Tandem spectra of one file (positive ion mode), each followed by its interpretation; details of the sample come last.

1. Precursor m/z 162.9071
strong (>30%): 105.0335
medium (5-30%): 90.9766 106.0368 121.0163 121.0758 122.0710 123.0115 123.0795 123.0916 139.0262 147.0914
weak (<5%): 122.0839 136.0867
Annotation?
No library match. No formula scored well. Retention 5.3 min.

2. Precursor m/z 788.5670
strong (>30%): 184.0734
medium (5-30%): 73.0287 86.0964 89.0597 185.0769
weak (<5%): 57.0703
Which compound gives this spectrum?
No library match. No formula scored well. Low-mass fragments fit 89.0597 C4H9O2+, 86.0964 C5H12N+, 73.0287 C3H5O2+. Retention 5.2 min.

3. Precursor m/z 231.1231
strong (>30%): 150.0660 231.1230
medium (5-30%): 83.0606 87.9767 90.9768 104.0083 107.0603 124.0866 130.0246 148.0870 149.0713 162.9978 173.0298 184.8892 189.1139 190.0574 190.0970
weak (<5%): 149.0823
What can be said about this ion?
Best ion formula, uncertain: C12H15N4O+. Estimated probability 0.64. Retention 5.3 min.
Fragment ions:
83.0606: C4H7N2+
107.0603: C6H7N2+
124.0866: C6H10N3+
148.0870: C8H10N3+
149.0713: C8H9N2O+
149.0823: C7H9N4+
150.0660: C7H8N3O+
189.1139: C10H13N4+
190.0970: C10H12N3O+
231.1230: C12H15N4O+ (precursor)

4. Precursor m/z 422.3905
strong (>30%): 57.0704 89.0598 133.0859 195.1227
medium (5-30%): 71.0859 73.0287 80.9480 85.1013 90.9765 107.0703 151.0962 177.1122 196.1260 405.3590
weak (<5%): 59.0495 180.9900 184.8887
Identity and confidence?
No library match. No formula scored well. Low-mass fragments fit 107.0703 C4H11O3+, 89.0598 C4H9O2+, 85.1013 C6H13+, 73.0287 C3H5O2+, 71.0859 C5H11+, 57.0704 C4H9+. Often a marker: 89.0598 (polyethylene glycol unit); isomers are possible. Retention 5.3 min.

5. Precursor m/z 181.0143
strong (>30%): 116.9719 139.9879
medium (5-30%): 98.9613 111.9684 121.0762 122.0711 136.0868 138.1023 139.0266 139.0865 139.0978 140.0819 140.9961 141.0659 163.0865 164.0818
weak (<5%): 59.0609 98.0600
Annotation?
Reads as nickel adduct ion (NiC6H9N3+). Estimated probability 0.54. Retention 5.5 min.

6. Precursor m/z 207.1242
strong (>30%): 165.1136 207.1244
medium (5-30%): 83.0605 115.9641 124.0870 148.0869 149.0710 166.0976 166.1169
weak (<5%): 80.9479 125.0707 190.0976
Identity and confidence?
Likely formula C10H14N4O ([M+H]+, ion C10H15N4O+). Estimated probability 0.78. Retention 5.3 min.
Fragment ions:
83.0605: C4H7N2+
124.0870: C6H10N3+
125.0707: C6H9N2O+
148.0869: C8H10N3+
149.0710: C8H9N2O+
165.1136: C8H13N4+
166.0976: C8H12N3O+
190.0976: C10H12N3O+
207.1244: C10H15N4O+ (precursor)

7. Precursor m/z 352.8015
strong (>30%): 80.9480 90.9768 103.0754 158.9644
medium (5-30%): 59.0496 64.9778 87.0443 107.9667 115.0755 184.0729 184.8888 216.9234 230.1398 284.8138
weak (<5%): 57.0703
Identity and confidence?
Reads as inorganic or metal-containing ion. Estimated probability 0.80. Retention 5.4 min.

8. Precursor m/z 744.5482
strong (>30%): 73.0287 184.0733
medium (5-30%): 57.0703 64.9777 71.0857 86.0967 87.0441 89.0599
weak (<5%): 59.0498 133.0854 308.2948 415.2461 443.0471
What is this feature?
Likely formula C41H78NO8P ([M+H]+, ion C41H79NO8P+). Class: Glycerophospholipids. This scan alone may not settle the call. Estimated probability 0.81. Retention 5.3 min.
Fragment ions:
57.0703: C4H9+
59.0498: C3H7O+
71.0857: C5H11+
73.0287: C3H5O2+
86.0967: C5H12N+
87.0441: C4H7O2+
184.0733: C5H15NO4P+
308.2948: C20H38NO+
415.2461: C18H40O8P+

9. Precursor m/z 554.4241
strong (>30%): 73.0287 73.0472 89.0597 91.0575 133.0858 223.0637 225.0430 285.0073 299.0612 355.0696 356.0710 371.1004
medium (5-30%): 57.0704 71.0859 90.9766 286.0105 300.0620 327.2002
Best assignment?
Ion formula C28H60NO9+; adduct and structure open. This scan alone may not settle the call. Retention 5.2 min.

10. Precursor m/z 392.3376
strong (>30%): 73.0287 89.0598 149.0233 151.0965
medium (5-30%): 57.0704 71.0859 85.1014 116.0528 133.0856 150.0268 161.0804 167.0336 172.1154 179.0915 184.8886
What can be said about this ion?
Likely formula C21H42O5 ([M+NH4]+, ion C21H46NO5+). Estimated probability 0.78. Retention 5.4 min.
Possible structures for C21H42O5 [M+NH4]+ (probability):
0.19 CCCCCCCCCCCCCCOCCOCCOCCOC=O (in silico)
0.81 something else
Fragment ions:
57.0704: C4H9+
71.0859: C5H11+
73.0287: C3H5O2+
85.1014: C6H13+
151.0965: C6H15O4+
161.0804: C7H13O4+
179.0915: C7H15O5+

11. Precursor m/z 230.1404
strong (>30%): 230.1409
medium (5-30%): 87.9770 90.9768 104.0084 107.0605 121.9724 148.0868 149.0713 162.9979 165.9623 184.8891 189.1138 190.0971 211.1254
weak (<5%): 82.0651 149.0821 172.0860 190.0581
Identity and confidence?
Best ion formula, uncertain: C12H16N5+. Retention 5.4 min.

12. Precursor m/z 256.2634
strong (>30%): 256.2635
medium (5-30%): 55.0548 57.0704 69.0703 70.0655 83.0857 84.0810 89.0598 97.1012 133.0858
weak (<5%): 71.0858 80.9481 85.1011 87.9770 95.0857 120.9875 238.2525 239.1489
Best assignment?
Likely formula C16H33NO ([M+H]+, ion C16H34NO+). Estimated probability 0.70. Retention 5.4 min.
Fragment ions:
55.0548: C4H7+
57.0704: C4H9+
69.0703: C5H9+
70.0655: C4H8N+
71.0858: C5H11+
83.0857: C6H11+
84.0810: C5H10N+
85.1011: C6H13+
95.0857: C7H11+
97.1012: C7H13+
238.2525: C16H32N+
256.2635: C16H34NO+ (precursor)

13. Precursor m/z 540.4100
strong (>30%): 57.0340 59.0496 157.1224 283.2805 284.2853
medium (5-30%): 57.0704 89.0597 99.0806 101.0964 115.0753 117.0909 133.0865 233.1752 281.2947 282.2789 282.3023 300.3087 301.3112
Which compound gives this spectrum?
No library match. No formula scored well. Low-mass fragments fit 133.0865 C6H13O3+, 89.0597 C4H9O2+, 59.0496 C3H7O+, 57.0704 C4H9+, 57.0340 C3H5O+. Often a marker: 89.0597 (polyethylene glycol unit); isomers are possible. Retention 5.4 min.

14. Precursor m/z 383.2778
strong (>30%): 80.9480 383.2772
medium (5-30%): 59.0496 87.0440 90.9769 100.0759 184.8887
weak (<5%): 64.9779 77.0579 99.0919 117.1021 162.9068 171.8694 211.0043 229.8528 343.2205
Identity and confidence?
Ion formula C20H40NaO5+; adduct and structure open. This ion alone may not settle the call. Retention 5.3 min.

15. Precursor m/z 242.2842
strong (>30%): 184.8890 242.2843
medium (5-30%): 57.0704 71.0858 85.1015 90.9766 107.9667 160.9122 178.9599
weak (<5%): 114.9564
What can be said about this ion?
Ion formula C16H36N+; adduct and structure open. Class: Organonitrogen compounds. This scan alone may not settle the call. Estimated probability 0.97. Retention 5.4 min.
Fragment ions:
57.0704: C4H9+
71.0858: C5H11+
85.1015: C6H13+
242.2843: C16H36N+ (precursor)

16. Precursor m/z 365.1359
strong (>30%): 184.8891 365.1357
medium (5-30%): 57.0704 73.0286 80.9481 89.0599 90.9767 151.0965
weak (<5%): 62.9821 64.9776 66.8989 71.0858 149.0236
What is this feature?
Best ion formula, uncertain: C20H22NaO5+. This ion alone may not settle the call. Retention 5.4 min.

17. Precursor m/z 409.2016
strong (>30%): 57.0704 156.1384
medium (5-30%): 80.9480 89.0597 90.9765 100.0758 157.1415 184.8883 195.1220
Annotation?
[M+H]+ of C18H36N2O2S3; best candidate, uncertain: S-(dibutylcarbamoyldisulfanyl) N,N-dibutylcarbamothioate, CCCCN(CCCC)C(=O)SSSC(=O)N(CCCC)CCCC. Estimated probability 0.63. Retention 5.2 min.
Possible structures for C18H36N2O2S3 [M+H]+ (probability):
0.63 S-(dibutylcarbamoyldisulfanyl) N,N-dibutylcarbamothioate, CCCCN(CCCC)C(=O)SSSC(=O)N(CCCC)CCCC
0.37 something else
Fragment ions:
57.0704: C4H9+
100.0758: C5H10NO+
156.1384: C9H18NO+

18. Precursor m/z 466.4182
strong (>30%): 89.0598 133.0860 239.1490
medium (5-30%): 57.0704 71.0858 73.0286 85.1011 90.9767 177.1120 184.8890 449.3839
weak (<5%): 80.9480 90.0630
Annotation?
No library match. No formula scored well. Low-mass fragments fit 89.0598 C4H9O2+, 85.1011 C6H13+, 73.0286 C3H5O2+, 71.0858 C5H11+, 57.0704 C4H9+. Often a marker: 89.0598 (polyethylene glycol unit); isomers are possible. Retention 5.4 min.

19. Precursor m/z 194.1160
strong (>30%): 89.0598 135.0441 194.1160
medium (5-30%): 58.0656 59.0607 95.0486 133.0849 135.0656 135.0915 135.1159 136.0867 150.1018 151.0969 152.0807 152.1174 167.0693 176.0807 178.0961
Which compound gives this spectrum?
Best ion formula, uncertain: C11H16NO2+. This scan alone may not settle the call. Retention 5.2 min.

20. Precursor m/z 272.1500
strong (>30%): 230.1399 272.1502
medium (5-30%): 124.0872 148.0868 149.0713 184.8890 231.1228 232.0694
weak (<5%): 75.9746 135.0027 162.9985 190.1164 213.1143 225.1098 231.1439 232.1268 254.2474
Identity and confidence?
Best ion formula, uncertain: C14H18N5O+. This ion alone may not settle the call. Estimated probability 0.85. Retention 5.2 min.
Fragment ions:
124.0872: C6H10N3+
148.0868: C8H10N3+
149.0713: C8H9N2O+
213.1143: C12H13N4+
230.1399: C12H16N5+
231.1228: C12H15N4O+
272.1502: C14H18N5O+ (precursor)

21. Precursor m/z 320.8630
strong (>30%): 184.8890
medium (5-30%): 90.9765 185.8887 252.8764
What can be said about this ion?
Reads as inorganic or metal-containing ion. Estimated probability 0.80. Retention 5.4 min.

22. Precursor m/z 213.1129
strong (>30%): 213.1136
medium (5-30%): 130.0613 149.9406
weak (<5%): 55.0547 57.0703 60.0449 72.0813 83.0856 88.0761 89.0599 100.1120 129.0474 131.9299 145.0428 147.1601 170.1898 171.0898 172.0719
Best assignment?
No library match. No formula scored well. Low-mass fragments fit 89.0599 C4H9O2+, 88.0761 C4H10NO+, 83.0856 C6H11+, 72.0813 C4H10N+, 60.0449 C2H6NO+, 57.0703 C4H9+, 55.0547 C4H7+. Retention 5.4 min.

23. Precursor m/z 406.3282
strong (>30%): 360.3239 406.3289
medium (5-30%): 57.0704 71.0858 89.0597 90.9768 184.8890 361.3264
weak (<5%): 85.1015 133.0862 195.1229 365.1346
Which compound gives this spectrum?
Likely formula C23H45NO3 ([M+Na]+, ion C23H45NNaO3+). This ion alone may not settle the call. Estimated probability 0.88. Retention 5.3 min.
Fragment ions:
57.0704: C4H9+
71.0858: C5H11+
85.1015: C6H13+
360.3239: C22H43NNaO+
406.3289: C23H45NNaO3+ (precursor)

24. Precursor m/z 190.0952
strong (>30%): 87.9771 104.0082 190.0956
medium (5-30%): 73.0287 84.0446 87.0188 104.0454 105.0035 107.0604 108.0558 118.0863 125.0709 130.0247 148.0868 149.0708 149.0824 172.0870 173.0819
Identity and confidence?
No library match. No formula scored well. Low-mass fragments fit 118.0863 C5H12NO2+, 84.0446 C4H6NO+. Often a marker: 84.0446 (glutamate or glutamine fragment); isomers are possible. Retention 5.3 min.

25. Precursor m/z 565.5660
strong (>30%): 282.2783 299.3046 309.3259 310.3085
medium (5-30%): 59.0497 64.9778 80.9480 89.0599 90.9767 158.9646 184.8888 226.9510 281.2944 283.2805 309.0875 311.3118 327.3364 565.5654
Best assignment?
Likely N-[2-(hexadecanoylamino)ethyl]octadecanamide, CCCCCCCCCCCCCCCCCC(=O)NCCNC(=O)CCCCCCCCCCCCCCC or a close isomer (C36H72N2O2, [M+H]+). Estimated probability 0.72. Retention 5.4 min.
Possible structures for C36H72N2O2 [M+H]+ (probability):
0.72 N-[2-(hexadecanoylamino)ethyl]octadecanamide, CCCCCCCCCCCCCCCCCC(=O)NCCNC(=O)CCCCCCCCCCCCCCC
0.28 something else
Fragment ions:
59.0497: C3H7O+
281.2944: C18H37N2+
282.2783: C18H36NO+
299.3046: C18H39N2O+
309.3259: C20H41N2+
310.3085: C20H40NO+
327.3364: C20H43N2O+
565.5654: C36H73N2O2+ (precursor)

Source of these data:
Mass spectrometer: Q Exactive
Run type: blank
Method: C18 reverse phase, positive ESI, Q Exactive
